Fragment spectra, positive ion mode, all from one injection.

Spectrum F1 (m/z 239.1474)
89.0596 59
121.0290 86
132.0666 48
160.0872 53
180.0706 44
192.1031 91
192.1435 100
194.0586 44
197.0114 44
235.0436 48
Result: By mass alone: 89.0596 C4H9O2+. Often a marker: 89.0596 (polyethylene glycol unit); isomers are possible. It comes off at 41 s.

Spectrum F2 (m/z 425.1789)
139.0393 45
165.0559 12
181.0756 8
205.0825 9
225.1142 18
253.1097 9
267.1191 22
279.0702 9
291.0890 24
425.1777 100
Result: Tentative composition C19H30NaO9+. Another ion of the same compound would help confirm this. It comes off at 62 s.

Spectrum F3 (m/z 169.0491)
109.0277 6 C6H5O2+ (loss of C2H4O2)
109.0652 3
111.0436 3 C6H7O2+ (loss of C2H2O2)
123.0793 5
126.0305 4 C6H6O3+•
141.0547 24 C7H9O3+ (loss of CO)
151.0741 13
153.0905 2
160.0570 2
169.0491 100 precursor
Result: Likely formula C8H8O4 ([M+H]+, ion C8H9O4+). This scan alone may not settle the call. It comes off at 82 s.
Structure candidates for C8H8O4 [M+H]+, most likely first: 2-hydroxy-5-methoxy-3-methylcyclohexa-2,5-diene-1,4-dione, COC1=CC(=O)C(O)=C(C)C1=O (0.06) | 2,6-Dimethoxyquinone, COC1=CC(=O)C=C(OC)C1=O (0.06) | (2-hydroxy-4-methoxyphenyl) formate, COc1ccc(OC=O)c(O)c1 (0.03) | something else (0.85)

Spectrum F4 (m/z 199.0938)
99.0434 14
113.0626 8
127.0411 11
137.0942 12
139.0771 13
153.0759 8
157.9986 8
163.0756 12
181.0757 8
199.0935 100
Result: Tentative composition C8H16NaO4+. This scan alone may not settle the call. It comes off at 38 s.

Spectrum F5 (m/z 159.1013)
81.0726 13
95.0833 7
97.0650 45 C6H9O+ (loss of C2H6O2)
105.0698 5 C8H9+ (loss of 3 H2O)
106.9889 9
113.0581 7
117.0918 9
123.0794 7 C8H11O+ (loss of 2 H2O)
141.0905 100 C8H13O2+ (loss of H2O)
142.0967 12
Result: Likely formula C8H14O3 ([M+H]+, ion C8H15O3+). This scan alone may not settle the call. It comes off at 61 s.

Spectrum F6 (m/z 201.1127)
99.0455 14
123.0799 8 C8H11O+ (loss of C2H6O3)
154.9498 7
155.1097 27
165.0406 9
165.0910 28 C10H13O2+ (loss of 2 H2O)
167.1058 8
183.1006 100 C10H15O3+ (loss of H2O)
184.0978 10
201.1129 53 precursor
Result: Likely formula C10H16O4 ([M+H]+, ion C10H17O4+). It comes off at 82 s.

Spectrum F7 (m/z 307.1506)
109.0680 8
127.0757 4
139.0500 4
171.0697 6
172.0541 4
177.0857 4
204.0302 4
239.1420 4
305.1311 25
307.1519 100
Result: Tentative composition C15H24NaO5+. This scan alone may not settle the call. It comes off at 171 s.

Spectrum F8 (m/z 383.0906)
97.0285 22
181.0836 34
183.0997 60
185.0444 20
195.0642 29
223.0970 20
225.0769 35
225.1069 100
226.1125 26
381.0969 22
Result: By mass alone: 97.0285 C5H5O2+. It comes off at 58 s.

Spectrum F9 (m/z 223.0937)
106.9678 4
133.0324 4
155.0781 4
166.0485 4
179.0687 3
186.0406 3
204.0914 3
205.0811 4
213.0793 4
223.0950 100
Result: Tentative composition C10H16NaO4+. This scan alone may not settle the call. It comes off at 68 s.

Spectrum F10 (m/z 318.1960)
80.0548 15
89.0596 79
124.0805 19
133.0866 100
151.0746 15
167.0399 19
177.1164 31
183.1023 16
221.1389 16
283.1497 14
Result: By mass alone: 89.0596 C4H9O2+. Often a marker: 89.0596 (polyethylene glycol unit); isomers are possible. It comes off at 171 s.

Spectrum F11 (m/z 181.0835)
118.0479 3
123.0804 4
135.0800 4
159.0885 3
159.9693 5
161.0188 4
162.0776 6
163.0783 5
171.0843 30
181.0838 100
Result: Tentative composition C8H14NaO3+. This scan alone may not settle the call. It comes off at 56 s.

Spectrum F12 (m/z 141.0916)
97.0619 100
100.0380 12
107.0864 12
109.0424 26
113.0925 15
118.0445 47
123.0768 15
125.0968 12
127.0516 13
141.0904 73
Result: The ion is C8H13O2+. This scan alone may not settle the call. Much of the strong signal is not assigned to this ion. It comes off at 55 s.

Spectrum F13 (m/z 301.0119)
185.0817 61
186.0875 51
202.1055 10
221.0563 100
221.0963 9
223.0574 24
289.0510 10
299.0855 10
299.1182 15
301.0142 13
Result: No annotation. It comes off at 36 s.

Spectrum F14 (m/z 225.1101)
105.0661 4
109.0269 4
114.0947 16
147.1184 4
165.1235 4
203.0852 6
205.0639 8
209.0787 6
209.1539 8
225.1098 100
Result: Tentative composition C10H18NaO4+. This scan alone may not settle the call. It comes off at 61 s.

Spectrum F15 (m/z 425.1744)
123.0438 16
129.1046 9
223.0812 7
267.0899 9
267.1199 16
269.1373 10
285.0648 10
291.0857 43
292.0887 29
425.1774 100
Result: By mass alone: 123.0438 C7H7O2+. It comes off at 60 s.

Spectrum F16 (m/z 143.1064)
81.0672 5
85.0648 11 C5H9O+ (loss of C3H6O)
97.1034 5
107.0851 10 C8H11+ (loss of 2 H2O)
113.9643 3
114.0951 3
125.0178 3
125.0609 3
125.0950 52 C8H13O+ (loss of H2O)
143.1069 100 precursor
Result: Likely formula C8H14O2 ([M+H]+, ion C8H15O2+). This scan alone may not settle the call. It comes off at 46 s.
Structure candidates for C8H14O2 [M+H]+, most likely first: CCCC1CCCC(=O)O1 (0.28) | gamma-Octanolactone, CCCCC1CCC(=O)O1 (0.09) | 4-butyloxolan-2-one, CCCCC1COC(=O)C1 (0.06) | something else (0.57)

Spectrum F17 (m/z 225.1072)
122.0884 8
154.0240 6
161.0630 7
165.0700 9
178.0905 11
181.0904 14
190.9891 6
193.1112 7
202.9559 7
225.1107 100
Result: No confident match or formula. It comes off at 37 s.

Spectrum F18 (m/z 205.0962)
118.0632 15
132.0815 6
143.0785 4
144.0793 10
146.0602 24 C9H8NO+ (loss of C2H5NO)
147.0624 4
151.0748 3
169.0838 4
176.0459 4
188.0710 100 C11H10NO2+ (loss of NH3)
Result: Likely formula C11H12N2O2 ([M+H]+, ion C11H13N2O2+). This scan alone may not settle the call. It comes off at 48 s.
Structure candidates for C11H12N2O2 [M+H]+, most likely first: 2-(1H-indol-3-ylmethylamino)acetic acid, O=C(O)CNCc1c[nH]c2ccccc12 (0.13) | Tryptophan, NC(Cc1c[nH]c2ccccc12)C(=O)O (0.11) | something else (0.76)

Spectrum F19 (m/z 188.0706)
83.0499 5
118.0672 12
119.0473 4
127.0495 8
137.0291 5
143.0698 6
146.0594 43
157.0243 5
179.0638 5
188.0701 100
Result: The ion is C11H10NO2+. It comes off at 57 s.

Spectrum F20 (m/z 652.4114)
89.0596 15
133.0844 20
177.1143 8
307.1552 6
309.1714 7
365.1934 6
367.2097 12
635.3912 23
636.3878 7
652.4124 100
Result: Tentative composition C28H62NO15+. It comes off at 172 s.

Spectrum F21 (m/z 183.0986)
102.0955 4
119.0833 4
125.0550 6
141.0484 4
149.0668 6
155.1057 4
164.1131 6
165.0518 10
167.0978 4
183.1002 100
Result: Reads as inorganic or metal-containing ion. This scan alone may not settle the call. It comes off at 44 s.

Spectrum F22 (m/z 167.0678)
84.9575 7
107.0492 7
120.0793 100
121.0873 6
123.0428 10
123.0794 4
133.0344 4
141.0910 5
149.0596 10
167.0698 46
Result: Not annotated. It comes off at 35 s.

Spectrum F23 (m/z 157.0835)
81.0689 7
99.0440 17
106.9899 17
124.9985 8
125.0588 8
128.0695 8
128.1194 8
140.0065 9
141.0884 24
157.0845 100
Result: The ion is C6H14NaO3+. Another ion of the same compound would help confirm this. It comes off at 35 s.

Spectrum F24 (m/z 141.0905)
95.0867 8
97.0646 100 C6H9O+ (loss of C2H4O)
97.9922 10
99.0793 14 C6H11O+ (loss of C2H2O)
107.9499 7
118.0271 9
123.0858 9
124.0354 10
127.0027 10
141.0907 78 precursor
Result: The ion is C8H13O2+. This scan alone may not settle the call. It comes off at 35 s.

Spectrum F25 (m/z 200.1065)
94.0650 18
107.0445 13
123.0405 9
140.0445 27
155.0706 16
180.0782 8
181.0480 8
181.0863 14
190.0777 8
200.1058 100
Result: Tentative composition C13H14NO+. This scan alone may not settle the call. It comes off at 62 s.

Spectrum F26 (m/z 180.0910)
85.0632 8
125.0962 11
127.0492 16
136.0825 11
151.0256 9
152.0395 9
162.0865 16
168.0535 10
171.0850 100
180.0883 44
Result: No confident match or formula. It comes off at 50 s.

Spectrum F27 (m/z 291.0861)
123.0434 41 C7H7O2+
139.0390 100 C7H7O3+
165.0526 35
179.0712 8
207.0652 14 C11H11O4+ (loss of C4H4O2)
233.0889 11
273.0752 9 C15H13O5+ (loss of H2O)
289.1031 7
289.1240 10
291.0874 66 precursor
Result: Tentatively epicatechin, Oc1cc(O)c2c(c1)OC(c1ccc(O)c(O)c1)C(O)C2 (C15H14O6, [M+H]+). This scan alone may not settle the call. It comes off at 74 s.
Structure candidates for C15H14O6 [M+H]+, most likely first: epicatechin, Oc1cc(O)c2c(c1)OC(c1ccc(O)c(O)c1)C(O)C2 (0.54) | 3`,4,4`,5,7-Pentahydroxyflavan, Oc1cc(O)c2c(c1)OC(c1ccc(O)c(O)c1)CC2O (0.03) | something else (0.43)

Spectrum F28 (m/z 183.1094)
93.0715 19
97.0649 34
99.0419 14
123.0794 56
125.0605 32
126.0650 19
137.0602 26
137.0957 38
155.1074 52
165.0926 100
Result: No annotation. It comes off at 72 s.

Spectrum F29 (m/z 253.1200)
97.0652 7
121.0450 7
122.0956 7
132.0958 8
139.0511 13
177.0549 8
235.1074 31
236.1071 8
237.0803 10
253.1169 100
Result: By mass alone: 122.0956 C8H12N+, 97.0652 C6H9O+. It comes off at 36 s.

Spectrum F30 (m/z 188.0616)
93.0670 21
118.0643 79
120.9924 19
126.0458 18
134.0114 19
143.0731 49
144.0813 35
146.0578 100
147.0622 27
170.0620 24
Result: Unknown. It comes off at 58 s.
